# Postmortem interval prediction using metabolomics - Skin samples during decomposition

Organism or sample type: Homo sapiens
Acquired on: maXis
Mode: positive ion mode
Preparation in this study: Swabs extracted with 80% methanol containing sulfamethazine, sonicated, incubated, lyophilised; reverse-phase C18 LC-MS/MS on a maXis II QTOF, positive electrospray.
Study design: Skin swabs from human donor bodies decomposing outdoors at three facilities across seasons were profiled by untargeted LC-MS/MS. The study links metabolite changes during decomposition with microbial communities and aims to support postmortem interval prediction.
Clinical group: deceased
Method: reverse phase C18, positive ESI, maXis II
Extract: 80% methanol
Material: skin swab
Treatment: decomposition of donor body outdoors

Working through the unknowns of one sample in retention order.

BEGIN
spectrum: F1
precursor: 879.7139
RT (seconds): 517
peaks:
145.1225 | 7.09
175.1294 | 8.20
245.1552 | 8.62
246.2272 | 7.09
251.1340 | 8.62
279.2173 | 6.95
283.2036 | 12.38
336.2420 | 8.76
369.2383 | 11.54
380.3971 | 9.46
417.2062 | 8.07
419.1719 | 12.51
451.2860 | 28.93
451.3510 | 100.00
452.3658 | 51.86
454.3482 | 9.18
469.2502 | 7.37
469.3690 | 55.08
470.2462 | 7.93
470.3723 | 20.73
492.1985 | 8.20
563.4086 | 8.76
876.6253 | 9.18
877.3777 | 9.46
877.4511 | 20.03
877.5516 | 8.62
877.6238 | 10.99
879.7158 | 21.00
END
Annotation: Best ion formula, uncertain: C58H96NaO4+. This scan alone may not settle the call.
Annotated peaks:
- 879.7158 = C58H96NaO4+ (precursor)
- 451.3510 = C29H48NaO2+
- 369.2383 = C22H34NaO3+
- 245.1552 = C16H21O2+
- 145.1225 = C8H17O2+

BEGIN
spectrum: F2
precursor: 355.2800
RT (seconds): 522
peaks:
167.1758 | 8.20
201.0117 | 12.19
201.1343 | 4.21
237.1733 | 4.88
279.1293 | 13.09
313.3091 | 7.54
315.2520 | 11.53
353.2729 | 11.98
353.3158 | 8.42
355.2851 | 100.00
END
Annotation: Best ion formula, uncertain: C21H39O4+. This scan alone may not settle the call.

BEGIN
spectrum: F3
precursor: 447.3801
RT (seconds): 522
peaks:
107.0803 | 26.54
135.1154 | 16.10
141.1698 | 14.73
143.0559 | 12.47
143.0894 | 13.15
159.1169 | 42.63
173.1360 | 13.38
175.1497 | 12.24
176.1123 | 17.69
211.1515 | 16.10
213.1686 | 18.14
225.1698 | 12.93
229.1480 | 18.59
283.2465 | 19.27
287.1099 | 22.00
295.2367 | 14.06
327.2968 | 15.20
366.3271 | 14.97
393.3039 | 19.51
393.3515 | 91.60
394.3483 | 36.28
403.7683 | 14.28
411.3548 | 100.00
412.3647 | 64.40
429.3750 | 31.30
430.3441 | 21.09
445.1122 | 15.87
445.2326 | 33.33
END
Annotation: Best ion formula, uncertain: C29H51O3+. This scan alone may not settle the call. Some main peaks are unassigned, so the spectrum may be mixed.

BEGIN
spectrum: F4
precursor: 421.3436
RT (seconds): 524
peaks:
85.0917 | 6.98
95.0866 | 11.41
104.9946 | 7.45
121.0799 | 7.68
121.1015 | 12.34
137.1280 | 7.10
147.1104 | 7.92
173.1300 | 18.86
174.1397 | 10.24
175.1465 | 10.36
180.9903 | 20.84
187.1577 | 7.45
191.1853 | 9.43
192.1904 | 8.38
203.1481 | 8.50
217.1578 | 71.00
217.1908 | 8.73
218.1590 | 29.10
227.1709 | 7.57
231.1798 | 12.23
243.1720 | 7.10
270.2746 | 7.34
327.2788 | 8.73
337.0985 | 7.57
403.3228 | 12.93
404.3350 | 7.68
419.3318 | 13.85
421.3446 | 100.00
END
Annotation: Composition C30H45O+; not identified further. This scan alone may not settle the call.

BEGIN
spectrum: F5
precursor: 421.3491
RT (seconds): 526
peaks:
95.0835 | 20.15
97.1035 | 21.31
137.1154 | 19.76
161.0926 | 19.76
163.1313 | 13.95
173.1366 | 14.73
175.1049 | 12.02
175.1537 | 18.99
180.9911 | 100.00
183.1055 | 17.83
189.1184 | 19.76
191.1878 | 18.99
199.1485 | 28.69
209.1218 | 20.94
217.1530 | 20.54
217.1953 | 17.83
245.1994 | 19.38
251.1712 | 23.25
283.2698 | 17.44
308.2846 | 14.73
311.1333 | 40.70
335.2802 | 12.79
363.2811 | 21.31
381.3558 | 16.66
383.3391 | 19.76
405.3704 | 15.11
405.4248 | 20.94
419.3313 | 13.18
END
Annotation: Best ion formula, uncertain: C30H45O+. This scan alone may not settle the call. Some main peaks are unassigned, so the spectrum may be mixed.

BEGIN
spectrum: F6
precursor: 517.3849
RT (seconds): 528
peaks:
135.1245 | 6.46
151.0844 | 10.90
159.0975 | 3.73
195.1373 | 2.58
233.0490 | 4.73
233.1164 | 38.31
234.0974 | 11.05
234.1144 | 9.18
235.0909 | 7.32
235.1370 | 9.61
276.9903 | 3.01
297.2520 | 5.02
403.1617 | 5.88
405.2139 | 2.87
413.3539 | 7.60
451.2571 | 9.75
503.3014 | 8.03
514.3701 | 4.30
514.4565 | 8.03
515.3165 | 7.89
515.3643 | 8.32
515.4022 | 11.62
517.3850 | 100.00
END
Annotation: Composition C30H54NaO5+; not identified further. This scan alone may not settle the call.

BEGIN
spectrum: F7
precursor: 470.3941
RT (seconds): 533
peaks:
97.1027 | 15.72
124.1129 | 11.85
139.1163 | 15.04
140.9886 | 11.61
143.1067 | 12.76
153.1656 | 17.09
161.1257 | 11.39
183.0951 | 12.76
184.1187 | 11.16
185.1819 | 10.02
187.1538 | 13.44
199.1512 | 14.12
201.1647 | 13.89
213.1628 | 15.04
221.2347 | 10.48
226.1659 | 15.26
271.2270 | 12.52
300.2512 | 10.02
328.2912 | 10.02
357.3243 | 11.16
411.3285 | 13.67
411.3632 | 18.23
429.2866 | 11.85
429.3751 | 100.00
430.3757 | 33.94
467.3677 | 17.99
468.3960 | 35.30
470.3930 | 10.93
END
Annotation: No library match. Formula: undetermined. Small ions: 153.1656 C11H21+, 124.1129 C8H14N+, 97.1027 C7H13+.

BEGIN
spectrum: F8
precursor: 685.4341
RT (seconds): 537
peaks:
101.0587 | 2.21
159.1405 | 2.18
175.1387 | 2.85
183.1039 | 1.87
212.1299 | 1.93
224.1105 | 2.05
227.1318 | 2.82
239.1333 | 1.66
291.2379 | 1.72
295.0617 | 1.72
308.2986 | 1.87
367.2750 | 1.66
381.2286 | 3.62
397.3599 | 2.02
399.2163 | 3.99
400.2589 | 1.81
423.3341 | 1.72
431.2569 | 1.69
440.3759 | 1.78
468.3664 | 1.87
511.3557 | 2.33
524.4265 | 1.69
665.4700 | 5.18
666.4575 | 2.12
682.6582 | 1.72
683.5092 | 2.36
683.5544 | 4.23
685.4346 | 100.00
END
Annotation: Composition C42H63NaO4P+; not identified further. Another ion of the same compound would help confirm this.

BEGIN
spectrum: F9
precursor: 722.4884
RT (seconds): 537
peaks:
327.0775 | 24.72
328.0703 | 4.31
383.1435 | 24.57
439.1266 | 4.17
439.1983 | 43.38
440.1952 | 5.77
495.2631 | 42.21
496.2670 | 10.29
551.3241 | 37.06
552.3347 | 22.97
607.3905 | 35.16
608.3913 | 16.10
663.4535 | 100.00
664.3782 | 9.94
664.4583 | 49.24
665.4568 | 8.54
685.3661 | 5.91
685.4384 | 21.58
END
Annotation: Best ion formula, uncertain: C44H69NO5P+.
Annotated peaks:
- 663.4535 = C42H64O4P+
- 607.3905 = C38H56O4P+
- 551.3241 = C34H48O4P+
- 495.2631 = C30H40O4P+
- 440.1952 = C25H31NO4P+
- 328.0703 = C17H15NO4P+

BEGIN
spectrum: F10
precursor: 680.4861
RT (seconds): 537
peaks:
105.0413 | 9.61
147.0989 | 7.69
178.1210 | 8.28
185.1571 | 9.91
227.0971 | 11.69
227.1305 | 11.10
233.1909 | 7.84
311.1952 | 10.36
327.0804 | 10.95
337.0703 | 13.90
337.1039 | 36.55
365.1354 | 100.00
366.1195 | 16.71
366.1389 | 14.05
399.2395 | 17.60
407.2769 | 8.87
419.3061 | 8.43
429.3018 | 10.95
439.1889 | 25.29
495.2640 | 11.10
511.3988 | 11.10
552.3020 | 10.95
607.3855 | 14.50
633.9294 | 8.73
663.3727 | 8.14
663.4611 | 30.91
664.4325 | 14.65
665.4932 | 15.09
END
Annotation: Best ion formula, uncertain: C42H67NO4P+. This scan alone may not settle the call.

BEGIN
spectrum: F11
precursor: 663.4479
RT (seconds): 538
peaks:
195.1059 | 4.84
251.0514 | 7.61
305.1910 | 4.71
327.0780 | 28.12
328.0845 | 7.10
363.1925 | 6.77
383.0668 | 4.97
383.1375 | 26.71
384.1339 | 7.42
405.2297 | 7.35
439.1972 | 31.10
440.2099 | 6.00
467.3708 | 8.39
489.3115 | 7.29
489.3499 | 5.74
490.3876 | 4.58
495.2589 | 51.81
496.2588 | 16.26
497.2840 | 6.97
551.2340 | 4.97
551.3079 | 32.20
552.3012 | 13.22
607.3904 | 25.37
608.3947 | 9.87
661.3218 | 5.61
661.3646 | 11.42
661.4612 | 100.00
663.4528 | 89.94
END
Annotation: Best ion formula, uncertain: C42H64O4P+. This scan alone may not settle the call. Some main peaks are unassigned, so the spectrum may be mixed.

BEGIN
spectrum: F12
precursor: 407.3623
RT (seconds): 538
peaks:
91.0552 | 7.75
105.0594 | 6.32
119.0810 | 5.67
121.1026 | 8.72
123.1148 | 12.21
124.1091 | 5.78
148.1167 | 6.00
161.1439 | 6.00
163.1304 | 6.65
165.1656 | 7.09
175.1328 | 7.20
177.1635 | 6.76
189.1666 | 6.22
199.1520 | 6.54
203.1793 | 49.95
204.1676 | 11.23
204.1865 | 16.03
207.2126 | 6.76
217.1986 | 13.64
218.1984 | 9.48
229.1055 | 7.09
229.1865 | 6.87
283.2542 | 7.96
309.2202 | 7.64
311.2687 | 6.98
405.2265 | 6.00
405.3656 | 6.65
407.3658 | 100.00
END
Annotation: Best ion formula, uncertain: C30H47+. This scan alone may not settle the call.

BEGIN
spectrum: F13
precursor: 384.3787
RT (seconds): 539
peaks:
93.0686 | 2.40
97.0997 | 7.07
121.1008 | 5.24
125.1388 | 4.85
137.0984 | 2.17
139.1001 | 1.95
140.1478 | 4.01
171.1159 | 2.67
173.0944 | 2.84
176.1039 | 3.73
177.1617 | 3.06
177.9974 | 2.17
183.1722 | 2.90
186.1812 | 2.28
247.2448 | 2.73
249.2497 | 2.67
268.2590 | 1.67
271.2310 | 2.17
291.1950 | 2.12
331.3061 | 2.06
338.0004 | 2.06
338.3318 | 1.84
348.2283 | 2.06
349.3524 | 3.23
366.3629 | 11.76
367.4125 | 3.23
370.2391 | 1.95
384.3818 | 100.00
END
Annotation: Best ion formula, uncertain: C24H50NO2+. This scan alone may not settle the call.

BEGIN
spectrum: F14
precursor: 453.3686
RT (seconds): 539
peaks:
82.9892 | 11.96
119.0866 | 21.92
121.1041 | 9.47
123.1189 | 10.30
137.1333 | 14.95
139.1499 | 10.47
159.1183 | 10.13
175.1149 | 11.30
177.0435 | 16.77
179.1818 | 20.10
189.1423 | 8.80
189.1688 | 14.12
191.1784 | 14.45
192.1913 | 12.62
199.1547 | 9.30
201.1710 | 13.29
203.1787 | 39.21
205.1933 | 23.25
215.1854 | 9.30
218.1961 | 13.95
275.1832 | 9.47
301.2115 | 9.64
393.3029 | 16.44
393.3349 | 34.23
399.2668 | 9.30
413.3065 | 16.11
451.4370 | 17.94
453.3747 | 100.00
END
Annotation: Best ion formula, uncertain: C31H49O2+. This scan alone may not settle the call.

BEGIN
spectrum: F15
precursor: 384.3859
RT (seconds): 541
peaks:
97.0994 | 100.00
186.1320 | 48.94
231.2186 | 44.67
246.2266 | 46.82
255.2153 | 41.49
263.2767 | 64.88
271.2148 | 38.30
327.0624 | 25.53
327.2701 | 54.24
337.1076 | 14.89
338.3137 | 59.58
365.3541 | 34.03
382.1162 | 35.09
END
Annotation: Best ion formula, uncertain: C24H50NO2+. This scan alone may not settle the call.

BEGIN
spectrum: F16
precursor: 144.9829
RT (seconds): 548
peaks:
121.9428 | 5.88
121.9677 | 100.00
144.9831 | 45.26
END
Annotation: Best ion formula, uncertain: C5H2N2NaS+. This scan alone may not settle the call. Some main peaks are unassigned, so the spectrum may be mixed.

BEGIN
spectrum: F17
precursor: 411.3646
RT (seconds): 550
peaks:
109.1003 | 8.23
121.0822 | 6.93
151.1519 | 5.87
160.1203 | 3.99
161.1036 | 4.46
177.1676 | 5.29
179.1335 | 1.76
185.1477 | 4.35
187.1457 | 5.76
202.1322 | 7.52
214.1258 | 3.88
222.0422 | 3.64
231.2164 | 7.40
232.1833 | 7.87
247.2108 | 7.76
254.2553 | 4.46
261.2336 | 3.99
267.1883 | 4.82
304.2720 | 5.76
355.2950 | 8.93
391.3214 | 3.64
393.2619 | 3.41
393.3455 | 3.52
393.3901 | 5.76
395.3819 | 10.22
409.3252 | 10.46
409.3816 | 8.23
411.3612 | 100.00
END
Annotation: Best ion formula, uncertain: C29H47O+. This scan alone may not settle the call.

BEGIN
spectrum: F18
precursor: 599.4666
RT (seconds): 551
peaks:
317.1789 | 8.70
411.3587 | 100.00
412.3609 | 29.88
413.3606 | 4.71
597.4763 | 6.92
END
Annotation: Best ion formula, uncertain: C38H63O5+. This scan alone may not settle the call.
Annotated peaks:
- 413.3606 = C25H49O4+
- 411.3587 = C29H47O+
Structure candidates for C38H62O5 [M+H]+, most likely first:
- CCC(CCC(C)C1CCC2C3C(=O)C=C4CC(OC(=O)CCCCCCCC(=O)O)CCC4(C)C3CCC12C)C(C)C (in silico): 10%
- not listed: 90%

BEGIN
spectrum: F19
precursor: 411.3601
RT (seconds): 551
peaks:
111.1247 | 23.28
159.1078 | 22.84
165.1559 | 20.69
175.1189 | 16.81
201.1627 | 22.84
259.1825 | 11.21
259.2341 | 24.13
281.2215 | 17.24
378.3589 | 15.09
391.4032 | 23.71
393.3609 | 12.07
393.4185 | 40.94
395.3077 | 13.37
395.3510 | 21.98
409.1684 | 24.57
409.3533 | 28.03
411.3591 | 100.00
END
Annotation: Best ion formula, uncertain: C29H47O+. This scan alone may not settle the call. Some main peaks are unassigned, so the spectrum may be mixed.
